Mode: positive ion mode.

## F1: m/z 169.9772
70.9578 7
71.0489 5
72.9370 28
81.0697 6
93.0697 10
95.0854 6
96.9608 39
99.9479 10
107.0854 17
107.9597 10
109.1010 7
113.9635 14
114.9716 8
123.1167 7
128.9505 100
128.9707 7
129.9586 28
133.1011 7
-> Probably not a sample metabolite as such: iron adduct ion, FeC4H6N2O2+. Retention 0.7 min.

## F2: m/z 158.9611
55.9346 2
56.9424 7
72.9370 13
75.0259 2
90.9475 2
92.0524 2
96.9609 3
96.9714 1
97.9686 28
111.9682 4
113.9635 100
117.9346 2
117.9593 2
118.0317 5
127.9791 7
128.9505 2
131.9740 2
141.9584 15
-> Reads as inorganic or metal-containing ion. Retention 0.7 min.

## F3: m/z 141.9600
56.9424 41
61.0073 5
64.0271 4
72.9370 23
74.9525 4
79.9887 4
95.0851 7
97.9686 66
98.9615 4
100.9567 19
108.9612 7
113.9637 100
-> Reads as inorganic or metal-containing ion. This scan alone may not settle the call. Retention 0.7 min.

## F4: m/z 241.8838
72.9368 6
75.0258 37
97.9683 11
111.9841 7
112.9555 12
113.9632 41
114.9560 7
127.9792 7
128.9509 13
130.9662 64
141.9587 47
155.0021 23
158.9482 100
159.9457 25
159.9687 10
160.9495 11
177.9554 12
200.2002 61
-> Reads as inorganic or metal-containing ion. Retention 0.7 min.

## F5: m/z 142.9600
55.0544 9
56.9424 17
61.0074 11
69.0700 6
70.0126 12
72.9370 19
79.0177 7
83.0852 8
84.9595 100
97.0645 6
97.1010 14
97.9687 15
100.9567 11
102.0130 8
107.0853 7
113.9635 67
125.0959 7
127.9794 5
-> Unknown. Retention 0.7 min.

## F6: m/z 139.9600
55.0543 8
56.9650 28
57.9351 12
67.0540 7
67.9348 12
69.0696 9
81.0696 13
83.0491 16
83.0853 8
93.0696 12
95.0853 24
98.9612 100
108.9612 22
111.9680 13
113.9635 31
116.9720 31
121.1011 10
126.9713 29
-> Reads as inorganic or metal-containing ion. This scan alone may not settle the call. Retention 0.7 min.

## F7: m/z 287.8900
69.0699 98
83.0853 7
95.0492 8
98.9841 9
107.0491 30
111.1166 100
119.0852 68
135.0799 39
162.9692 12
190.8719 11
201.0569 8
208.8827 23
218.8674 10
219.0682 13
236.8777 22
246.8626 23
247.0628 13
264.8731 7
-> Reads as inorganic or metal-containing ion. This scan alone may not settle the call. Retention 0.7 min.

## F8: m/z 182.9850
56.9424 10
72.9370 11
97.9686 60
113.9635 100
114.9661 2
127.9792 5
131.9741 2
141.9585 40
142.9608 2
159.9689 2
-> Reads as inorganic or metal-containing ion. Retention 0.7 min.

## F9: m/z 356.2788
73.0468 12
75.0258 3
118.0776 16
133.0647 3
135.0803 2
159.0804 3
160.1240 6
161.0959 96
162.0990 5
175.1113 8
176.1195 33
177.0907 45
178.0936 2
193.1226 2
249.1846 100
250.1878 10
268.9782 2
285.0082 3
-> Tentative composition C20H38NO4+. Retention 0.7 min.
Peak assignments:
- 118.0776 = C9H10+•
- 161.0959 = C11H13O+
- 175.1113 = C12H15O+
- 176.1195 = C12H16O+•
- 177.0907 = C11H13O2+

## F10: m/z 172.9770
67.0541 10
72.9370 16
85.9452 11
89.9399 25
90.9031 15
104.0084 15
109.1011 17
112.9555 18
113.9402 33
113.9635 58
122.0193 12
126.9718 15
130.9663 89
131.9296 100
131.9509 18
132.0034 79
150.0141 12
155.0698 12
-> Reads as inorganic or metal-containing ion. Retention 0.7 min.

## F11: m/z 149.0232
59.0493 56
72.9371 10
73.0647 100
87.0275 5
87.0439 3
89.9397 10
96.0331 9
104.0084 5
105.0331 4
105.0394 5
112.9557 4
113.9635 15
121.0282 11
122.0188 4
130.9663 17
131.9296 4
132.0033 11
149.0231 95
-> Tentative composition C8H5O3+. This spectrum alone may not be enough to confirm it. Some main peaks are unassigned, so the spectrum may be mixed. Retention 0.7 min.

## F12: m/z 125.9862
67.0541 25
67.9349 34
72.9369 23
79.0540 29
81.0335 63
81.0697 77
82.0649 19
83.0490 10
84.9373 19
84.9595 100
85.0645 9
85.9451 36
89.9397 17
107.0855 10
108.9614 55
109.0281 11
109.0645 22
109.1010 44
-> Unknown. Retention 0.7 min.

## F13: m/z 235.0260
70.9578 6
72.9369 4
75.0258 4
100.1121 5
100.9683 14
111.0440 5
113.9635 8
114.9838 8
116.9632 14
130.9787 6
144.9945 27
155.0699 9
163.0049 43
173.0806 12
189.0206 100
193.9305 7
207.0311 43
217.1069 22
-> Probably not a sample metabolite as such: iron adduct ion, FeC7H15O5+. Retention 0.7 min.

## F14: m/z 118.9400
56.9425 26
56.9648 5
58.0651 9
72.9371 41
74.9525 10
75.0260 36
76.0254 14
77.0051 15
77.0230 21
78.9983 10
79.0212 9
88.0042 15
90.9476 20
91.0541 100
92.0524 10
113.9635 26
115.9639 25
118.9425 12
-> Unknown. Retention 0.8 min.

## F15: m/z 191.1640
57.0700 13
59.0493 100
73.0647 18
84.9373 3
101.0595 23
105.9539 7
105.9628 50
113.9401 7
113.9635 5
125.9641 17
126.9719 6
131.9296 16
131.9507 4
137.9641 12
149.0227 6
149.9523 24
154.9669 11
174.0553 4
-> Likely formula C10H22O3 ([M+H]+, ion C10H23O3+). Likely class: Organooxygen compounds. Retention 0.8 min.
Possible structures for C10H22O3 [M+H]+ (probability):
- 0.18 1-(1-butoxypropan-2-yloxy)propan-2-ol, CCCCOCC(C)OCC(C)O
- 0.05 2-(2-butoxypropoxy)propan-1-ol, CCCCOC(C)COC(C)CO
- 0.77 other
Peak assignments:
- 57.0700 = C4H9+
- 59.0493 = C3H7O+
- 73.0647 = C4H9O+
- 101.0595 = C5H9O2+ loss of C5H14O

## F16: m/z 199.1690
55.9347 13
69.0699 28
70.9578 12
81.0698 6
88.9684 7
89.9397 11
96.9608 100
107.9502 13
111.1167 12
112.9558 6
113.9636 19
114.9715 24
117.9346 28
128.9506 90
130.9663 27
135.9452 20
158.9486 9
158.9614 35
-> Tentative composition C12H23O2+. Some main peaks are unassigned, so the spectrum may be mixed. Retention 0.8 min.

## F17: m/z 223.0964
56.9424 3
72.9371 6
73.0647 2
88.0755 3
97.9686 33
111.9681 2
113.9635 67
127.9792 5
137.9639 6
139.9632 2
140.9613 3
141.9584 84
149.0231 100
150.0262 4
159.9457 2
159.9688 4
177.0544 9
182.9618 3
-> [M+H]+ of C12H14O4; probably Diethyl phthalate, CCOC(=O)c1ccccc1C(=O)OCC or a near isomer. Some main peaks are unassigned, so the spectrum may be mixed. Retention 0.8 min.

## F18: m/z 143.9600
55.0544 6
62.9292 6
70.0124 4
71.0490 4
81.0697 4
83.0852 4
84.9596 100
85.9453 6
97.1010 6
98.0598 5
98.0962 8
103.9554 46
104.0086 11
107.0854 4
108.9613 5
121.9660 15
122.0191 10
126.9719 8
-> Unknown. Retention 0.8 min.

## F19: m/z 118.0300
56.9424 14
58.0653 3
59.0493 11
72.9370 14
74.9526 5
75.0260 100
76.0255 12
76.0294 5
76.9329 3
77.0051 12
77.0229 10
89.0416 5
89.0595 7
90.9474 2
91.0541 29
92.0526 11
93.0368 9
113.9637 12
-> Tentative composition C4H8NOS+. Retention 0.8 min.
Peak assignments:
- 59.0493 = C3H7O+ loss of CHNS
- 75.0260 = C3H7S+ loss of HNCO
- 77.0051 = C2H5OS+ loss of C2H3N

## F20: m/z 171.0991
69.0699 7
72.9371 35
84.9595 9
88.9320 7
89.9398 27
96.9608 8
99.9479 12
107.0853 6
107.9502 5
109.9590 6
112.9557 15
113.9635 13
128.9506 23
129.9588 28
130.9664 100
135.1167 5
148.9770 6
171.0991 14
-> Ion formula C7H16NaO3+; adduct and structure open. This ion alone may not settle the call. Some main peaks are unassigned, so the spectrum may be mixed. Retention 0.8 min.

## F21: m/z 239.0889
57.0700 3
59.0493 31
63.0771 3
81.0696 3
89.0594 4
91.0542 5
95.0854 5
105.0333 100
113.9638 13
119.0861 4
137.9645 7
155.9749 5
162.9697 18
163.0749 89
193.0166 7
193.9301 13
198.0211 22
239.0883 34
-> Tentatively Lactone G (AA-DEG), O=C1CCCCC(=O)OCCOCCO1 (C10H16O5, [M+Na]+). This ion alone may not settle the call. Retention 0.8 min.
Peak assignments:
- 59.0493 = C3H7O+
- 91.0542 = C7H7+
- 95.0854 = C7H11+
- 105.0333 = C7H5O+
- 163.0749 = C10H11O2+ loss of H5NaO3
- 239.0883 = C10H16NaO5+ precursor

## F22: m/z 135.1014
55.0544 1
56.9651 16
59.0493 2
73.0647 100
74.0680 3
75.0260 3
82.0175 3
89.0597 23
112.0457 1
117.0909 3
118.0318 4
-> Likely 2-(2-Ethoxyethoxy)ethanol, CCOCCOCCO (C6H14O3, [M+H]+). Likely class: Organooxygen compounds. Retention 0.9 min.
Possible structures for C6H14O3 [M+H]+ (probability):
- 0.80 2-(2-Ethoxyethoxy)ethanol, CCOCCOCCO
- 0.20 other
Peak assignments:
- 73.0647 = C4H9O+ (*CCOCC)
- 89.0597 = C4H9O2+ loss of C2H6O

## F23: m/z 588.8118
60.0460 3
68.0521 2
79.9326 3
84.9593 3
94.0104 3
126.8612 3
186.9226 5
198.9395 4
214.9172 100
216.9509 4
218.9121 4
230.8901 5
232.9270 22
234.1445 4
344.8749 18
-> Reads as inorganic or metal-containing ion. Retention 0.9 min.

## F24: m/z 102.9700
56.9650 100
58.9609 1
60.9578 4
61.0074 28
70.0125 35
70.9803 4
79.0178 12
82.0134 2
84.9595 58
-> Mass differences fit H2O to 84.9595, CH2O2 to 56.9650. Retention 0.9 min.

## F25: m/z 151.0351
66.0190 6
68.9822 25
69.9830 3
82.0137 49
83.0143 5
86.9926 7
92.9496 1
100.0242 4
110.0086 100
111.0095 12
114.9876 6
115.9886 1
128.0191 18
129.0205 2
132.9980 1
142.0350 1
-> Tentative formulas, best first: C3H7N2O5+ 0.33. Retention 1.0 min.

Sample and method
Listed for the study as a whole: Bacteria, Fungi
Acquired on: Q Exactive Plus
Extract: 50% methanol soak
Material: wood shavings extract
Method: reverse phase LC-MS/MS, Q Exactive Plus
Dataset: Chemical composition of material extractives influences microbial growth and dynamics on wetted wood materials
